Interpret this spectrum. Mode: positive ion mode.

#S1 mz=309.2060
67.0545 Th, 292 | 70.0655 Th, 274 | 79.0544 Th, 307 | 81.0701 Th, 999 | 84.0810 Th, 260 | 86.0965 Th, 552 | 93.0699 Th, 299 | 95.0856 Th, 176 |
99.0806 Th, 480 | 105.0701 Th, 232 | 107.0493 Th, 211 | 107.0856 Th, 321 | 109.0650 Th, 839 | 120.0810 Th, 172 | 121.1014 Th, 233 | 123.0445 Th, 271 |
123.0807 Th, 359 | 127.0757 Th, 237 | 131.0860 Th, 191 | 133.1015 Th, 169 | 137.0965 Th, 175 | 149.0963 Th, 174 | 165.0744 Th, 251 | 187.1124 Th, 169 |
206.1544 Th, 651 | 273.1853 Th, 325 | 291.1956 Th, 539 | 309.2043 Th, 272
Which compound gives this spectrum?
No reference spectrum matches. Formula: undetermined. Precursor loses H2O to 291.1956, 2 H2O to 273.1853. Small ions: 149.0963 C10H13O+, 137.0965 C9H13O+, 133.1015 C10H13+, 131.0860 C10H11+, 127.0757 C7H11O2+, 123.0807 C8H11O+, 123.0445 C7H7O2+, 121.1014 C9H13+, 120.0810 C8H10N+, 109.0650 C7H9O+, 107.0856 C8H11+, 107.0493 C7H7O+, 105.0701 C8H9+, 99.0806 C6H11O+, 95.0856 C7H11+, 93.0699 C7H9+, 86.0965 C5H12N+, 84.0810 C5H10N+, 81.0701 C6H9+, 79.0544 C6H7+, 70.0655 C4H8N+, 67.0545 C5H7+. Often a marker: 120.0810 (phenylalanine immonium), 86.0965 (leucine or isoleucine immonium), 84.0810 (lysine or pipecolate immonium); isomers are possible. RT 171 s.

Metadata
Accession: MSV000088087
